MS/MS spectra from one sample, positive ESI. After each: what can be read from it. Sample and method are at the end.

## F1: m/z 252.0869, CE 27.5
>25%: 120.0810 [C8H10N+ phenylalanine immonium] / 206.0813 [C11H12NO3+ loss of CH2O2]
<25%: 98.9847 / 103.0546 [C8H7+] / 118.0654 [C8H8N+] / 146.0601 [C9H8NO+] / 188.0706 [C11H10NO2+ loss of CH2O2 + H2O]
Best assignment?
Likely n-carboxyacetyl-d-phenylalanine, O=C(O)CC(=O)NC(Cc1ccccc1)C(=O)O (C12H13NO5, [M+H]+). Class: Carboxylic acids and derivatives.
Ranked candidates for C12H13NO5 [M+H]+: 0.75 n-carboxyacetyl-d-phenylalanine, O=C(O)CC(=O)NC(Cc1ccccc1)C(=O)O; 0.25 not listed

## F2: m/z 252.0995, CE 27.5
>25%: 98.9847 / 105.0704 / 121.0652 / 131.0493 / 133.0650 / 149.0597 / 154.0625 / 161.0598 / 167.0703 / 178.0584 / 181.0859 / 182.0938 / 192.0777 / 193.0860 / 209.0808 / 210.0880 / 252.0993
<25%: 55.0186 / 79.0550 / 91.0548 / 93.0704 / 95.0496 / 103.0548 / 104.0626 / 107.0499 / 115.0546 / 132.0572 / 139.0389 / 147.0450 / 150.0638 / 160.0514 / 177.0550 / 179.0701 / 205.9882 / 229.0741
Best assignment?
Losses from the precursor: C2H2O to 210.0880, C2H4O2 to 192.0777. By mass alone: 139.0389 C7H7O3+, 121.0652 C8H9O+, 115.0546 C9H7+, 105.0704 C8H9+, 103.0548 C8H7+, 95.0496 C6H7O+, 93.0704 C7H9+, 91.0548 C7H7+. Commonly read as 91.0548 (benzyl or tropylium), though other structures fit.

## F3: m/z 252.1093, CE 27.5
>25%: 136.0619 [C5H6N5+]
<25%: 98.9848
Identity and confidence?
Tentatively Deoxyadenosine, Nc1ncnc2c1ncn2C1CC(O)C(CO)O1 (C10H13N5O3, [M+H]+).
Ranked candidates for C10H13N5O3 [M+H]+: 0.56 Deoxyadenosine, Nc1ncnc2c1ncn2C1CC(O)C(CO)O1; 0.05 5'-deoxyadenosine, CC1OC(n2cnc3c(N)ncnc32)C(O)C1O; 0.39 not listed

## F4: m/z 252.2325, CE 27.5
>25%: 67.0551 [C5H7+] / 70.0660 [C4H8N+] / 79.0549 [C6H7+] / 81.0706 [C6H9+] / 91.0549 [C7H7+] / 93.0704 [C7H9+] / 95.0861 [C7H11+] / 98.9847 / 105.0703 [C8H9+] / 107.0859 [C8H11+] / 234.2214 [C16H28N+ loss of H2O] / 252.2322 [C16H30NO+ precursor]
<25%: 53.0393 [C4H5+] / 55.0551 [C4H7+] / 56.0503 [C3H6N+] / 57.0345 [C3H5O+] / 69.0707 [C5H9+] / 82.0656 [C5H8N+] / 83.0861 [C6H11+] / 84.0813 [C5H10N+] / 95.0497 [C6H7O+] / 96.0811 [C6H10N+] / 98.0969 [C6H12N+] / 109.1017 [C8H13+] / 119.0860 [C9H11+] / 121.1013 [C9H13+] / 124.1119 [C8H14N+] / 133.1014 [C10H13+] / 135.1168 [C10H15+] / 138.1277 [C9H16N+] / 147.1168 / 161.1322
What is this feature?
Ion C16H30NO+, likely [M+H]+ of C16H29NO; structure open.

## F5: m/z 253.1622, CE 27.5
>25%: 98.9847 / 105.0704 [C8H9+] / 119.0858 [C9H11+] / 253.1622 [C15H25OS+ precursor]
<25%: 55.0551 [C4H7+] / 67.0551 [C5H7+] / 69.0707 [C5H9+] / 79.0549 [C6H7+] / 81.0706 [C6H9+] / 91.0548 [C7H7+] / 93.0704 [C7H9+] / 95.0861 [C7H11+] / 107.0859 [C8H11+] / 109.1016 [C8H13+] / 121.1014 [C9H13+] / 123.1171 [C9H15+] / 133.1014 [C10H13+] / 147.1169 [C11H15+] / 159.1169 [C12H15+ loss of C3H10OS] / 161.1328 [C12H17+ loss of C3H8OS] / 203.1795 [C15H23+ loss of H2OS]
Best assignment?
Ion formula probably C15H25OS+.

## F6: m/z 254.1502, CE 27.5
>25%: 98.9847 / 110.0717 [C5H8N3+] / 156.0770 [C6H10N3O2+ loss of C6H10O]
<25%: 56.9656 / 69.0847 / 71.0863 [C5H11+] / 136.0759 [C8H10NO+] / 196.1346 / 208.1445 [C11H18N3O+ loss of CH2O2] / 254.1503 [C12H20N3O3+ precursor]
Identity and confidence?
Likely 2-(hexanoylamino)-3-(1H-imidazol-5-yl)propanoic acid, CCCCCC(=O)NC(Cc1cnc[nH]1)C(=O)O or a close isomer (C12H19N3O3, [M+H]+).
Ranked candidates for C12H19N3O3 [M+H]+: 0.35 2-(hexanoylamino)-3-(1H-imidazol-5-yl)propanoic acid, CCCCCC(=O)NC(Cc1cnc[nH]1)C(=O)O; 0.04 His-C6:0, CCCCCC(=O)NC(Cc1ncc[nH]1)C(=O)O; 0.61 not listed

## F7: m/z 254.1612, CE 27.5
>25%: 195.1129 [C10H15N2O2+ loss of CH5N3] / 254.1612 [C11H20N5O2+ precursor]
<25%: 56.9657 / 70.0659 [C4H8N+] / 98.0605 [C5H8NO+] / 98.9847 / 120.0813 [C8H10N+] / 121.0844 / 125.0712 [C6H9N2O+] / 140.9858 / 158.9968 / 166.0290 / 167.1181 [C9H15N2O+ loss of C2H5N3O] / 186.9914 / 194.1288 [C10H16N3O+ loss of CH4N2O] / 205.0022 / 212.0343 / 230.0449 / 230.9807 / 237.1342 [C11H17N4O2+ loss of NH3] / 248.9921
Best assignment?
Ion C11H20N5O2+, likely [M+H]+ of C11H19N5O2; structure open. Class: Carboxylic acids and derivatives.
Ranked candidates for C11H19N5O2 [M+H]+: 0.43 Verpacamide A, NC(N)=NCCCC1NC(=O)C2CCCN2C1=O; 0.57 not listed

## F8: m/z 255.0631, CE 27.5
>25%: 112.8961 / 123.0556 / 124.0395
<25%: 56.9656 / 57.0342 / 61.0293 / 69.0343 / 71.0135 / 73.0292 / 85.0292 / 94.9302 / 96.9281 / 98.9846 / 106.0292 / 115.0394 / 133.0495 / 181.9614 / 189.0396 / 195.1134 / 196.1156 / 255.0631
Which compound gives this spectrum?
By mass alone: 133.0495 C5H9O4+, 124.0395 C6H6NO2+, 123.0556 C6H7N2O+, 115.0394 C5H7O3+.

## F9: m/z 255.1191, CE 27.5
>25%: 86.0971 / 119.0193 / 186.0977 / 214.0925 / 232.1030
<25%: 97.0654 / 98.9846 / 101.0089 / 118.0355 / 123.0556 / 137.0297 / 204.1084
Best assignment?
By mass alone: 97.0654 C6H9O+.

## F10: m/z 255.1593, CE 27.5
>25%: 55.0551 [C4H7+] / 57.0344 [C3H5O+] / 67.0551 [C5H7+] / 69.0707 [C5H9+] / 79.0550 [C6H7+] / 81.0706 [C6H9+] / 83.0499 [C5H7O+] / 91.0549 [C7H7+] / 93.0705 [C7H9+] / 98.9846 / 107.0860 [C8H11+] / 135.1170 [C10H15+] / 255.1586 [C14H23O4+ precursor]
<25%: 57.0706 [C4H9+] / 70.0657 / 71.0134 [C3H3O2+] / 71.0497 [C4H7O+] / 81.0342 [C5H5O+] / 83.0860 [C6H11+] / 85.0653 [C5H9O+] / 86.0605 / 88.0760 / 95.0497 [C6H7O+] / 95.0859 [C7H11+] / 97.0654 [C6H9O+] / 97.1015 [C7H13+] / 100.0761 / 102.0917 / 105.0701 [C8H9+] / 109.1013 [C8H13+] / 117.0698 [C9H9+] / 119.0855 [C9H11+] / 121.1015 [C9H13+] / 145.1011 [C11H13+] / 163.1116 [C11H15O+ loss of C3H8O3] / 181.1221 [C11H17O2+ loss of C3H6O2]
What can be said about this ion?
Ion C14H23O4+, likely [M+H]+ of C14H22O4; structure open.

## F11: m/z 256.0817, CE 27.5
>25%: 124.0396 [C6H6NO2+ (piece *[n+]1cccc(C(=O)[O-])c1)]
<25%: 57.0344 [C3H5O+] / 133.0496 [C5H9O4+ (piece *C1OC(CO)C(O)C1O)]
Best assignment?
Likely ribosylnicotinic acid, O=C([O-])c1ccc[n+](C2OC(CO)C(O)C2O)c1 (C11H14NO6, [M]+).
Ranked candidates for C11H13NO6 [M]+: 0.83 ribosylnicotinic acid, O=C([O-])c1ccc[n+](C2OC(CO)C(O)C2O)c1; 0.17 not listed

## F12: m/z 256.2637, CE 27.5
>25%: 256.2636 [C16H34NO+ precursor]
<25%: 55.0551 [C4H7+] / 56.0502 [C3H6N+] / 57.0344 [C3H5O+] / 57.0708 [C4H9+] / 58.0660 [C3H8N+] / 60.0816 [C3H10N+] / 67.0551 [C5H7+] / 69.0707 [C5H9+] / 70.0660 [C4H8N+] / 71.0500 [C4H7O+] / 71.0863 [C5H11+] / 79.0548 [C6H7+] / 81.0706 [C6H9+] / 83.0862 [C6H11+] / 84.0815 [C5H10N+] / 85.0656 [C5H9O+] / 85.1017 [C6H13+] / 95.0861 [C7H11+] / 97.1020 [C7H13+] / 98.0969 [C6H12N+] / 102.0918 [C5H12NO+] / 109.1017 [C8H13+] / 123.1171 [C9H15+] / 238.2531 [C16H32N+ loss of H2O]
What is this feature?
Ion formula C16H34NO+; adduct and structure open.
Ranked candidates for C16H33NO [M+H]+: 0.30 2-aminohexadec-3-en-1-ol, CCCCCCCCCCCCC=CC(N)CO; 0.14 1-aminohexadecan-2-one, CCCCCCCCCCCCCCC(=O)CN; 0.56 not listed

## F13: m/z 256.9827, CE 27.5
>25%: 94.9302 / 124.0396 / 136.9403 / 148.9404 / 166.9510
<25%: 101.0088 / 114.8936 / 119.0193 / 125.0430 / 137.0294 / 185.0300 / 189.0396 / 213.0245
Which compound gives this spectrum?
Likely inorganic or metal-containing ion.

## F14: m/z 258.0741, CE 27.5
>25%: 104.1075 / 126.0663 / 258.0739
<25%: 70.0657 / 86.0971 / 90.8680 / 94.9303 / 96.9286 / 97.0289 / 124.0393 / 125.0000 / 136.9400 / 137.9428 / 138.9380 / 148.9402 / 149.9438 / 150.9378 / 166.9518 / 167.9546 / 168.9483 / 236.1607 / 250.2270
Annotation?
By mass alone: 126.0663 C5H8N3O+, 124.0393 C6H6NO2+, 104.1075 C5H14NO+, 97.0289 C5H5O2+, 86.0971 C5H12N+, 70.0657 C4H8N+. Commonly read as 104.1075 (choline), 86.0971 (leucine or isoleucine immonium), 70.0657 (proline immonium), though other structures fit.

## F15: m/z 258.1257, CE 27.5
>25%: 240.1148 [C13H19ClNO+ loss of H2O]
<25%: 55.0187 [C3H3O+] / 68.0503 [C4H6N+] / 106.0655 [C7H8N+] / 108.0811 [C7H10N+] / 122.0602 [C7H8NO+] / 136.0757 [C8H10NO+] / 171.0445 [C8H10ClNO+•] / 176.1434 [C12H18N+ loss of CH3ClO2] / 199.1692 / 212.1197 [C12H19ClN+ loss of CH2O2] / 258.1263 [C13H21ClNO2+ precursor]
What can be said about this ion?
Ion C13H21ClNO2+, likely [M+H]+ of C13H20ClNO2; structure open.

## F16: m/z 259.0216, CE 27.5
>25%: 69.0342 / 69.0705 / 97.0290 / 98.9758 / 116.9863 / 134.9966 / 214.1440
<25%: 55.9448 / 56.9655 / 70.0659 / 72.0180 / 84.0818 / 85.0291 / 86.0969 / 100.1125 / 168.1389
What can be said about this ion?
By mass alone: 97.0290 C5H5O2+.

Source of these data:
Source given for the study: Sagittaria trifolia
Instrument: Q Exactive
Title: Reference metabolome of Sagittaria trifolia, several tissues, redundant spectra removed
